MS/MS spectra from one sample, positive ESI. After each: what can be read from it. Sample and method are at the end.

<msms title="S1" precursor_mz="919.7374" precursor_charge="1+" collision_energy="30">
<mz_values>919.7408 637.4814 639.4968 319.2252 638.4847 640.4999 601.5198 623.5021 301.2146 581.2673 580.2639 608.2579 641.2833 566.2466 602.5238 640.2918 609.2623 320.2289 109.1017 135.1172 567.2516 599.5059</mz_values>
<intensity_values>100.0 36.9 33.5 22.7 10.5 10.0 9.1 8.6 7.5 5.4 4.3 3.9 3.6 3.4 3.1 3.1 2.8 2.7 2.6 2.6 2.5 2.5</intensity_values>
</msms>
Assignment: Best ion formula, uncertain: C57H100NaO7+. tR 445 s.
Peaks:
- 109.1017 C8H13+
- 135.1172 C10H15+
- 301.2146 C18H30NaO2+
- 319.2252 C18H32NaO3+
- 599.5059 C39H67O4+
- 601.5198 C39H69O4+
- 623.5021 C39H68NaO4+
- 637.4814 C39H66NaO5+
- 639.4968 C39H68NaO5+
- 919.7408 C57H100NaO7+ precursor

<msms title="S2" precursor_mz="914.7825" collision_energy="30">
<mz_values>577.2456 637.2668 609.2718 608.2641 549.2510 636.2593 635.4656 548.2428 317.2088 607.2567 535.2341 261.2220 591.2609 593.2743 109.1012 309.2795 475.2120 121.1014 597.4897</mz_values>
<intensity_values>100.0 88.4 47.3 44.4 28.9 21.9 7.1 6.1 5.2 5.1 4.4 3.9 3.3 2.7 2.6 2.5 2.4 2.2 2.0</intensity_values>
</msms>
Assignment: Best ion formula, uncertain: C57H104NO7+. Some main peaks are unassigned, so the spectrum may be mixed. The spectrum may be mixed. tR 444 s.

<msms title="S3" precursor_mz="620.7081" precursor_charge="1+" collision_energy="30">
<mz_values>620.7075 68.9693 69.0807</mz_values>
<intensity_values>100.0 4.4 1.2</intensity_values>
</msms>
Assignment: Likely inorganic or metal-containing ion. A better scan would help confirm this. tR 443 s.

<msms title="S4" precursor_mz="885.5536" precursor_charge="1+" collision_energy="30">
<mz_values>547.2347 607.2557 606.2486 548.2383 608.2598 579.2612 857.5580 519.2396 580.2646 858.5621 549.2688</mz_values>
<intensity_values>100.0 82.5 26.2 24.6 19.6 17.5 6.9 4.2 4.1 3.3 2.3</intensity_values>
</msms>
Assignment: C55H73N4O6+; most likely C55H72N4O6 as [M+H]+. No structure assigned. tR 444 s.
Peaks:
- 519.2396 C32H31N4O3+
- 547.2347 C33H31N4O4+
- 579.2612 C34H35N4O5+
- 606.2486 C35H34N4O6+•
- 607.2557 C35H35N4O6+
- 857.5580 C54H73N4O5+ (loss of CO)
Chance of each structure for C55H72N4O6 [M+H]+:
- 0.30 C=CC1=C(C)C2=NC1=CC1=NC(=C(CC)C1=CO)C=c1[nH]c3c(c1C)C(=O)C(C(=O)OC)C=3C1=NC(=C2)C(C)C1CCC(=O)OCC=C(C)CCCC(C)CCCC(C)CCCC(C)C
- 0.07 C=CC1=C(C)C2=NC1=CC1=NC(=CC3=NC4=C(C5=NC(=C2)C(C)C5CCC(=O)OCC=C(C)CCCC(C)CCCC(C)CCCC(C)C)C(O)(C(=O)OC)C(=O)C4=C3C)C(CC)=C1C
- 0.04 C=CC1=C2C=C3N=C(C=c4[nH]c5c(c4C)C(=O)C(C(=O)OC)C=5C4=NC(=CC(=N2)C1=CO)C(C)C4CCC(=O)OCC=C(C)CCCC(C)CCCC(C)CCCC(C)C)C(CC)=C3C
- 0.59 other

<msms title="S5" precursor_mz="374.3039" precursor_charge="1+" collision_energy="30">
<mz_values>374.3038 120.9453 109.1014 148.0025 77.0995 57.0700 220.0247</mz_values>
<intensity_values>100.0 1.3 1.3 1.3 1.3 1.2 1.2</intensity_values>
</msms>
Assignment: The ion is C22H41NNaO2+. Another ion of the same compound would help confirm this. tR 443 s.

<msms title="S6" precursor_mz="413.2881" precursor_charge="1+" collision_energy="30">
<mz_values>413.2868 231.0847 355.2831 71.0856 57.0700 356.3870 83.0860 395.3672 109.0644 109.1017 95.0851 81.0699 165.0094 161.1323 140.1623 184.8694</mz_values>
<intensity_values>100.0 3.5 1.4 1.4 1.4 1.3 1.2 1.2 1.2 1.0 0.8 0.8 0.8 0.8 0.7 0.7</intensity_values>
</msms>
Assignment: C21H42NaO6+; most likely C21H42O6 as [M+Na]+. No structure assigned. A better scan would help confirm this. tR 445 s.
Peaks:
- 57.0700 C4H9+
- 71.0856 C5H11+
- 81.0699 C6H9+
- 83.0860 C6H11+
- 95.0851 C7H11+
- 109.0644 C7H9O+
- 109.1017 C8H13+
- 161.1323 C12H17+
- 231.0847 C8H16NaO6+ (loss of C13H26)
- 355.2831 C19H40NaO4+ (loss of C2H2O2)
- 413.2868 C21H42NaO6+ precursor
Chance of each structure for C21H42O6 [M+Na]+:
- 0.25 2-[2-[2-(2-tridecoxyethoxy)ethoxy]ethoxy]acetic acid, CCCCCCCCCCCCCOCCOCCOCCOCC(=O)O
- 0.75 other

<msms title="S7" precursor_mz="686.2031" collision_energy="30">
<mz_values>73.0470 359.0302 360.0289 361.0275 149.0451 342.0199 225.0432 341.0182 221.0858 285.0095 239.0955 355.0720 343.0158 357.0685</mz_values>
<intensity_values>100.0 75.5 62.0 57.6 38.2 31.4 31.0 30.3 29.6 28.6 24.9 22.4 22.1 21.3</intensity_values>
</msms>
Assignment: Likely siloxane background ion. The spectrum may be mixed. tR 444 s.

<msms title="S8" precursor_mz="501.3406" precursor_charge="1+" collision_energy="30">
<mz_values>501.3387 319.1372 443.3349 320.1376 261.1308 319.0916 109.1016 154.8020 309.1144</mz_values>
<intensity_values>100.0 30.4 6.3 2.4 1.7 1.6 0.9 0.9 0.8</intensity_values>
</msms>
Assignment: Best ion formula, uncertain: C25H50NaO8+. tR 445 s.
Peaks:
- 261.1308 C10H22NaO6+
- 319.1372 C12H24NaO8+ (loss of C13H26)
- 443.3349 C23H48NaO6+ (loss of C2H2O2)
- 501.3387 C25H50NaO8+ precursor
Chance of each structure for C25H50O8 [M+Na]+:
- 0.48 CCCCCCCCCCCCCOCCOCCOCCOCCOCCOCC(=O)O
- 0.52 other

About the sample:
MS platform: Thermo Orbitrap Exploris 120
Treatment: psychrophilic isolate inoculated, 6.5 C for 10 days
Group: psychrophile
Method: positive ion mode
Strain: isolate A40
Material: sterilized milk culture
This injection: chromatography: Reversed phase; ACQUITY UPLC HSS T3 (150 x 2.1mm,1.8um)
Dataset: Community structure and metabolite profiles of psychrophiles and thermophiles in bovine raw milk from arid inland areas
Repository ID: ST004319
